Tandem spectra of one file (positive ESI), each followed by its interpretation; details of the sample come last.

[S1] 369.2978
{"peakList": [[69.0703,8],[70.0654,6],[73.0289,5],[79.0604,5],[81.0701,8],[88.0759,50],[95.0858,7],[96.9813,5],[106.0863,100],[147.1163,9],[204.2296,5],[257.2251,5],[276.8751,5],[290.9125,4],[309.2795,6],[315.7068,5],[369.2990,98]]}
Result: Fragments with one fitting formula: 147.1163 C11H15+, 106.0863 C4H12NO2+, 95.0858 C7H11+, 88.0759 C4H10NO+, 81.0701 C6H9+, 70.0654 C4H8N+, 69.0703 C5H9+. tR 10.3 min.

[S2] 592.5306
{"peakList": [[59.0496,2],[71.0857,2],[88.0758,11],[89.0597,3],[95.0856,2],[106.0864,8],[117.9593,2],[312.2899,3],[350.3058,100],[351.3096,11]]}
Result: Fragments with one fitting formula: 106.0864 C4H12NO2+, 88.0758 C4H10NO+. Tentative formulas, best first: C37H70NO4+ (79% of fragment height). tR 10.4 min.

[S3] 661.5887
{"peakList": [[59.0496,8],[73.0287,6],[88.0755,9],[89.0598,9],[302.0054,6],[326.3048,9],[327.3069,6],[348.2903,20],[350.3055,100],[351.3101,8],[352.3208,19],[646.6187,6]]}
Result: Fragments with one fitting formula: 89.0598 C4H9O2+, 88.0755 C4H10NO+, 73.0287 C3H5O2+, 59.0496 C3H7O+. Tentative formulas, best first: C41H77N2O4+ (77% of fragment height). tR 10.3 min.

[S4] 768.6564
{"peakList": [[57.0704,66,"C4H9+"],[59.0497,33,"C3H7O+"],[69.0701,7,"C5H9+"],[71.0859,66,"C5H11+"],[73.0651,11,"C4H9O+"],[85.1014,37,"C6H13+"],[87.0444,8,"C4H7O2+"],[89.0597,100],[109.9103,5],[111.1174,7,"C8H15+"],[117.0911,29,"C6H13O2+"],[133.0860,25],[162.1924,5],[177.1113,7],[177.8749,4],[247.0348,6],[257.2480,10,"C16H33O2+"],[305.1282,5],[352.3255,6],[461.1104,6],[638.5934,6],[654.8201,6]]}
Result: C42H90NO10+; most likely C42H86O10 as [M+NH4]+. No structure assigned. Confidence 0.77. tR 10.3 min.
Candidates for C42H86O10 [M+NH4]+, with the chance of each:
  CCCCCCCCCCCCCCCCCCCCCCCCOCCOCCOCCOCCOCCOCCOCCOCCOCCO, p=0.44
  CCCCCCCCCCCCOCCOCCOCCOCCOCCOCCOCCOCCOCCOCCCCCCCCCCCC, p=0.06
  CCCCCCCCCCCCCCCCOCCOCCOCCOCCOCCOCCOCCOCCOCCOCCCCCCCC, p=0.05
  none of these, p=0.45

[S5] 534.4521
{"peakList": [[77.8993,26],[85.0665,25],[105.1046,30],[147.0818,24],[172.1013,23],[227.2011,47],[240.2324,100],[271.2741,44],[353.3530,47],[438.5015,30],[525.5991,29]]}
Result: Ion formula probably C33H60NO4+. tR 10.1 min.

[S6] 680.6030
{"peakList": [[57.0705,51,"C4H9+"],[59.0495,12,"C3H7O+"],[69.0700,3],[71.0858,48,"C5H11+"],[72.0994,2],[73.0652,7,"C4H9O+"],[83.0858,4],[85.1013,34,"C6H13+"],[87.0441,4,"C4H7O2+"],[89.0598,100],[97.1013,6,"C7H13+"],[99.1171,5,"C7H15+"],[117.0909,7,"C6H13O2+"],[130.0860,3],[133.0858,19],[177.1122,11],[194.7811,3],[257.2481,3],[258.7774,3],[291.2133,3],[301.2720,3],[304.8936,3],[319.3740,3],[351.3075,4],[352.3221,3],[378.6928,3],[557.3857,3]]}
Result: C38H82NO8+; most likely C38H78O8 as [M+NH4]+. No structure assigned. Confidence 0.75. tR 10.4 min.
Candidates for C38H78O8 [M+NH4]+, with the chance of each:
  CCCCCCCCCCCCCCCCOCCOCCOCCOCCOCCOCCOCCOCCCCCCCC, p=0.30
  CCCCCCCCCCCCOCCOCCOCCOCCOCCOCCOCCOCCCCCCCCCCCC, p=0.24
  CCCCCCCCCCCCCCCCCCOCCOCCOCCOCCOCCOCCOCCOCCCCCC, p=0.13
  none of these, p=0.33

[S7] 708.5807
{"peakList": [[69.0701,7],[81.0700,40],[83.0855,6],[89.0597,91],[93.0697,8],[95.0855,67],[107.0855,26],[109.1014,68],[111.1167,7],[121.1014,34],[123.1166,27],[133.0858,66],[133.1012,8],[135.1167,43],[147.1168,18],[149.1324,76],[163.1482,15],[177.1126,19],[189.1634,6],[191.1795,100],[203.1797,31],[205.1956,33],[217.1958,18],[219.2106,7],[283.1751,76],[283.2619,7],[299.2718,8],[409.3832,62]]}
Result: Fragments with one fitting formula: 163.1482 C12H19+, 149.1324 C11H17+, 147.1168 C11H15+, 135.1167 C10H15+, 123.1166 C9H15+, 121.1014 C9H13+, 111.1167 C8H15+, 109.1014 C8H13+, 107.0855 C8H11+, 95.0855 C7H11+, 93.0697 C7H9+, 89.0597 C4H9O2+, 83.0855 C6H11+, 81.0700 C6H9+, 69.0701 C5H9+. Commonly read as 89.0597 (polyethylene glycol unit), though other structures fit. tR 10.2 min.

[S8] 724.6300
{"peakList": [[57.0704,75,"C4H9+"],[59.0496,42,"C3H7O+"],[71.0859,72,"C5H11+"],[73.0650,10,"C4H9O+"],[85.1013,54,"C6H13+"],[87.0442,6,"C4H7O2+"],[89.0598,100],[117.0909,13,"C6H13O2+"],[130.0865,6],[133.0859,38],[169.1956,7,"C12H25+"],[177.1119,8],[256.2356,6],[257.2464,9],[387.4310,6],[391.2162,7],[431.0433,5],[688.0280,6]]}
Result: C40H86NO9+; most likely C40H82O9 as [M+NH4]+. No structure assigned. Confidence 0.77. tR 10.4 min.
Candidates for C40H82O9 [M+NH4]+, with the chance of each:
  CCCCCCCCCCCCOCCOCCOCCOCCOCCOCCOCCOCCOCCCCCCCCCCCC, p=0.43
  CCCCCCCCCCCCCCCCOCCOCCOCCOCCOCCOCCOCCOCCOCCCCCCCC, p=0.19
  CCCCCCCCCCCCCCCCCCOCCOCCOCCOCCOCCOCCOCCOCCOCCCCCC, p=0.06
  none of these, p=0.32

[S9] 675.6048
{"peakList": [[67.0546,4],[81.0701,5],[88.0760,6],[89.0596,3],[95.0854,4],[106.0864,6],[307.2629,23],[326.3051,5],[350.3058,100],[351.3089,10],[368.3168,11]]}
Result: Fragments with one fitting formula: 106.0864 C4H12NO2+, 88.0760 C4H10NO+, 81.0701 C6H9+. Tentative formulas, best first: C42H79N2O4+ (92% of fragment height). tR 10.3 min.

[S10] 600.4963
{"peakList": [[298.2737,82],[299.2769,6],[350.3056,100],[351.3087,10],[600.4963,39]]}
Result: Tentative formulas, best first: C38H66NO4+ (78% of fragment height). tR 10.2 min.

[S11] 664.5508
{"peakList": [[57.0704,9,"C4H9+"],[59.0495,8,"C3H7O+"],[69.0702,9,"C5H9+"],[81.0700,21,"C6H9+"],[89.0598,78],[93.0701,8,"C7H9+"],[95.0857,39,"C7H11+"],[97.1009,7,"C7H13+"],[107.0857,16,"C8H11+"],[109.1013,45,"C8H13+"],[121.1012,23,"C9H13+"],[123.1167,17,"C9H15+"],[133.0859,59],[135.1168,34,"C10H15+"],[147.1163,10,"C11H15+"],[149.1325,42,"C11H17+"],[163.1485,9,"C12H19+"],[177.1120,7],[191.1794,83,"C14H23+"],[203.1792,26,"C15H23+"],[205.1954,33,"C15H25+"],[217.1956,19,"C16H25+"],[239.1489,100,"C10H23O6+"],[350.3061,10,"C22H40NO2+"],[395.3888,9,"C26H51O2+"],[409.3821,47],[495.2639,18],[496.2704,9]]}
Result: Ion formula probably C40H74NO6+. Confidence 0.80. tR 10.2 min.

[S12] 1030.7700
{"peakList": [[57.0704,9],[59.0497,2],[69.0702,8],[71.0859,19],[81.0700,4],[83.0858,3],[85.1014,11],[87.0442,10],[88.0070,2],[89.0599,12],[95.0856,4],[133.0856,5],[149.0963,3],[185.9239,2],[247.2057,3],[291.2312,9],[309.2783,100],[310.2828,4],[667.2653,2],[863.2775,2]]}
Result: Fragments with one fitting formula: 89.0599 C4H9O2+, 87.0442 C4H7O2+, 85.1014 C6H13+, 71.0859 C5H11+, 69.0702 C5H9+, 57.0704 C4H9+. tR 10.3 min.

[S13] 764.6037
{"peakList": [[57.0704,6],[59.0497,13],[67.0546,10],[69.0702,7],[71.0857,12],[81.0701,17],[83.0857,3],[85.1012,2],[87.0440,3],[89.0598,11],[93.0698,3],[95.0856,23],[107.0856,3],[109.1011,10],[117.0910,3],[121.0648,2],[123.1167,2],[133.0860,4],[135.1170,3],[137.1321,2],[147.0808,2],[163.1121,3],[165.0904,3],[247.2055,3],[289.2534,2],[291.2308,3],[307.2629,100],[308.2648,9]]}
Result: Fragments with one fitting formula: 109.1011 C8H13+, 95.0856 C7H11+, 89.0598 C4H9O2+, 81.0701 C6H9+, 71.0857 C5H11+, 69.0702 C5H9+, 67.0546 C5H7+, 59.0497 C3H7O+, 57.0704 C4H9+. tR 10.2 min.

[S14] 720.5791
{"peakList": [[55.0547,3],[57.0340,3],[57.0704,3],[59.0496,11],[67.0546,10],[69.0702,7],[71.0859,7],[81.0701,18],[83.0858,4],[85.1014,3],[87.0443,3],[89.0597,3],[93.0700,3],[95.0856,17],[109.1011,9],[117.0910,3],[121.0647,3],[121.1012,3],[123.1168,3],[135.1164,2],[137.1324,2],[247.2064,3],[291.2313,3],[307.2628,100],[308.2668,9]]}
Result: Fragments with one fitting formula: 109.1011 C8H13+, 95.0856 C7H11+, 81.0701 C6H9+, 71.0859 C5H11+, 69.0702 C5H9+, 67.0546 C5H7+, 59.0496 C3H7O+. Tentative formulas, best first: C43H78NO7+ (95% of fragment height). tR 10.2 min.

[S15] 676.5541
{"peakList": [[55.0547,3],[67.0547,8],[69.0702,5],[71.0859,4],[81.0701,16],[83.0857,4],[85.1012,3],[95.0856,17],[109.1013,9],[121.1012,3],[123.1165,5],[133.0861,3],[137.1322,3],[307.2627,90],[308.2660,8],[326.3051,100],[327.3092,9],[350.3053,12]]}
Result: Fragments with one fitting formula: 123.1165 C9H15+, 109.1013 C8H13+, 95.0856 C7H11+, 81.0701 C6H9+, 69.0702 C5H9+, 67.0547 C5H7+. Tentative formulas, best first: C38H78NO6S+ (95% of fragment height). tR 10.2 min.

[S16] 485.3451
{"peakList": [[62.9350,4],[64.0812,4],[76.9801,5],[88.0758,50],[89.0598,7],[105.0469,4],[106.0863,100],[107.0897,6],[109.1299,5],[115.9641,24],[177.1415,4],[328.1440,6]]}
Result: Fragments with one fitting formula: 106.0863 C4H12NO2+, 89.0598 C4H9O2+, 88.0758 C4H10NO+. tR 10.3 min.

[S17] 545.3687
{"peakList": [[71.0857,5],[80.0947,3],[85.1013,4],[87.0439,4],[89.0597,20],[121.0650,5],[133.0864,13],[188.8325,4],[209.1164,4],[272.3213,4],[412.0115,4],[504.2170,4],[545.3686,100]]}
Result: Tentative formulas, best first: C29H53O9+ (66% of fragment height). Top candidate: [M+H]+ of C29H52O9. Assuming C29H53O9+: peaks explained: 209.1164 C12H17O3+, 121.0650 C8H9O+, 89.0597 C4H9O2+, 87.0439 C4H7O2+, 85.1013 C6H13+, 71.0857 C5H11+. tR 10.3 min.

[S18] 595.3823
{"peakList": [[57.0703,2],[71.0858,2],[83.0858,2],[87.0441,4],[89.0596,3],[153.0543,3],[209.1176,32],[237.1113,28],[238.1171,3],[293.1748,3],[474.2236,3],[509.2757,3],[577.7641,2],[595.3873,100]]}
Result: Fragments with one fitting formula: 89.0596 C4H9O2+, 87.0441 C4H7O2+, 83.0858 C6H11+, 71.0858 C5H11+, 57.0703 C4H9+. Tentative formulas, best first: C33H55O9+ (83% of fragment height). tR 10.4 min.

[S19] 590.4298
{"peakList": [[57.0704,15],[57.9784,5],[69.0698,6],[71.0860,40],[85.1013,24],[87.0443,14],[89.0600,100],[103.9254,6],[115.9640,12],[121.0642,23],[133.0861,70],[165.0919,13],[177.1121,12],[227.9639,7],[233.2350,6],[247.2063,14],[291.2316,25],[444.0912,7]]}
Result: Fragments with one fitting formula: 89.0600 C4H9O2+, 87.0443 C4H7O2+, 85.1013 C6H13+, 71.0860 C5H11+, 69.0698 C5H9+, 57.0704 C4H9+. Commonly read as 89.0600 (polyethylene glycol unit), though other structures fit. tR 10.3 min.

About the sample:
Species: Mus musculus
Mass spectrometer: Q Exactive
Health: healthy
Extract: methanol-water (4:1)
Strain: C57BL/6N
Material: serum
Treatment: control (no sleep deprivation)
Method: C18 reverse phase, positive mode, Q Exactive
Data set: ONR Primary - plasma
Keywords: sleep, GNPS, plasma, metabolomics
MassIVE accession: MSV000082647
